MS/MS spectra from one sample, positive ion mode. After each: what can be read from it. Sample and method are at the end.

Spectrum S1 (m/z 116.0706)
[116.0707 18] (C5H10NO2+ (precursor))
[70.0653 100] (C4H8N+ loss of CH2O2)
Annotation: Ion C5H10NO2+, likely [M+H]+ of C5H9NO2; structure open. Likely class: Carboxylic acids and derivatives. This scan alone may not settle the call. (p = 0.78). It comes off at 10.9 min. Collision energy 53.
Possible structures for C5H9NO2 [M+H]+ (probability): Proline, O=C(O)C1CCCN1, p=0.31; not listed, p=0.69

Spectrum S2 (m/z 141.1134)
[141.1136 100] (C6H13N4+ (precursor))
[136.0192 6]
[134.0833 6]
[112.0871 52] (C5H10N3+ loss of CH3N)
[100.0758 88]
[98.0714 11] (C4H8N3+ loss of C2H5N)
[95.0605 12] (C5H7N2+ loss of CH6N2)
[85.0760 27] (C4H9N2+ loss of C2H4N2)
[76.0794 5]
[69.0336 4]
[58.0655 10] (C3H8N+ loss of C3H5N3)
[58.0291 11]
[56.0499 6] (C3H6N+ loss of C3H7N3)
Annotation: The ion is C6H13N4+. Likely class: Diazinanes. (p = 0.99). It comes off at 10.8 min. Collision energy 53.

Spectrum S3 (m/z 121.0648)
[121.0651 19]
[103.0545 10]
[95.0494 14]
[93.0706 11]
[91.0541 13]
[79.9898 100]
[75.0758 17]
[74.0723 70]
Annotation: The ion is C8H9O+. Much of the strong signal is not assigned to this ion. It comes off at 10.8 min. Collision energy 53.

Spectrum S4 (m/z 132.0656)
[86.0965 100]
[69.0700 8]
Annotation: Tentative composition C5H10NO3+. This scan alone may not settle the call. Much of the strong signal is not assigned to this ion. The spectrum may be mixed. It comes off at 10.8 min. Collision energy 53.

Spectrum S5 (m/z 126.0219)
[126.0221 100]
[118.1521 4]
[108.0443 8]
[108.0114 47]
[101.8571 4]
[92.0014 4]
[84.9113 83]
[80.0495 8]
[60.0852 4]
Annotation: The ion is C2H8NO3S+. It comes off at 10.9 min. Collision energy 53.

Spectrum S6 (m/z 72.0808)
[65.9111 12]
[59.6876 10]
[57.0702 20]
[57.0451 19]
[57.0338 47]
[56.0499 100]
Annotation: Ion C4H10N+, likely [M+H]+ of C4H9N; structure open. It comes off at 10.8 min. Collision energy 53.

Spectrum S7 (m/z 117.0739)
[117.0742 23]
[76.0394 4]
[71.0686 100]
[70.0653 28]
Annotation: The ion is C5H10NO2+. The selected precursor is its M+1 isotope peak. It comes off at 10.9 min. Collision energy 53.

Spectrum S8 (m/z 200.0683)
[200.0688 100] (C7H15KNO3+ (precursor))
[195.1466 10]
[147.9342 8]
[140.9950 83] (C4H6KO3+ loss of C3H9N)
[128.8561 9]
[118.0865 13] (C5H12NO2+ loss of C2H3KO)
[72.0809 36] (C4H10N+)
[56.0497 8] (C3H6N+)
Annotation: Ion C7H15KNO3+, likely [M+K]+ of C7H15NO3; structure open. Likely class: Organonitrogen compounds. This ion alone may not settle the call. (p = 0.76). It comes off at 10.9 min. Collision energy 53.

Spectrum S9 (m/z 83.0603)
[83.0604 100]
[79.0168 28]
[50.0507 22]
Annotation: The ion is C4H7N2+. This scan alone may not settle the call. It comes off at 10.7 min. Collision energy 53.

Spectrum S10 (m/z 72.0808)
[58.8705 16]
[57.0451 16]
[57.0337 64]
[56.0498 100] (C3H6N+ loss of CH4)
Annotation: Ion C4H10N+, likely [M+H]+ of C4H9N; structure open. (p = 0.80). It comes off at 10.8 min. Collision energy 53.
Possible structures for C4H9N [M+H]+ (probability): Pyrrolidine, C1CCNC1, p=0.24; 3-Buten-1-amine, C=CCCN, p=0.05; N-methylprop-2-en-1-amine, C=CCNC, p=0.04; N-methylcyclopropanamine, CNC1CC1, p=0.03; not listed, p=0.64

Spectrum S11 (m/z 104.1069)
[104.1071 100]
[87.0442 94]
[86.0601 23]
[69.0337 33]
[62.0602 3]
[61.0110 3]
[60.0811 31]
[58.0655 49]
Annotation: The ion is C5H14NO+. The spectrum may be mixed. It comes off at 10.9 min. Collision energy 53.

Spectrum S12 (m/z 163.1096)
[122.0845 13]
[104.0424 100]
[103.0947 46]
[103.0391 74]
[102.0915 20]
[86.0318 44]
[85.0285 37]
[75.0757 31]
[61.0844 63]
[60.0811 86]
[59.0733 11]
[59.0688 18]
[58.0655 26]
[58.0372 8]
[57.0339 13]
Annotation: Fragments with one fitting formula: 103.0391 C4H7O3+, 102.0915 C5H12NO+, 60.0811 C3H10N+, 58.0655 C3H8N+, 57.0339 C3H5O+. The spectrum may be mixed. It comes off at 10.7 min. Collision energy 53.

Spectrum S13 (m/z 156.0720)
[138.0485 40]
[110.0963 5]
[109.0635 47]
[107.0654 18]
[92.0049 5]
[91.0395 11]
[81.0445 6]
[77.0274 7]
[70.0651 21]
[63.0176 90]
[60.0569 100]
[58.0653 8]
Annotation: Fragments with one fitting formula: 110.0963 C7H12N+, 81.0445 C4H5N2+. It comes off at 10.8 min. Collision energy 53.

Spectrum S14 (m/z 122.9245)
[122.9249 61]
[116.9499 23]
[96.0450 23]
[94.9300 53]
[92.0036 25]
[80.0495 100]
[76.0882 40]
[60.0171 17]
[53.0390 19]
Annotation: Mass differences fit CO to 94.9300. It comes off at 10.9 min. Collision energy 53.

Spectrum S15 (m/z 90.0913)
[90.0915 57] (C4H12NO+ (precursor))
[72.0809 100] (C4H10N+ loss of H2O)
[70.0653 11]
[56.0498 4]
Annotation: [M+H]+ of C4H11NO, probably Dimethylethanolamine, CN(C)CCO. Likely class: Organonitrogen compounds. (p = 0.77). It comes off at 10.8 min. Collision energy 53.
Possible structures for C4H11NO [M+H]+ (probability): Dimethylethanolamine, CN(C)CCO, p=0.77; not listed, p=0.23

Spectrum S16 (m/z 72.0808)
[72.0809 100] (C4H10N+ (precursor))
[70.0652 4]
[58.0344 2]
[57.0577 29]
[56.0498 9] (C3H6N+ loss of CH4)
[55.0546 48] (C4H7+ loss of NH3)
[53.1936 2]
[53.0391 2]
Annotation: The ion is C4H10N+. Possibly formed in the source. (p = 1.00). It comes off at 10.7 min. Collision energy 53.

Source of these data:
Source: Mus musculus
Mass spectrometer: Thermo Q Exactive Orbitrap
Material: duodenum intestinal content
Time: 4 h after injection
Treatment: vehicle (saline)
This injection: treatment group: Vehicle; chromatography: HILIC; Merck SeQuant ZIC-HILIC (150 x 2.1 mm, 5 µm); sample source: Intestinal content
Study: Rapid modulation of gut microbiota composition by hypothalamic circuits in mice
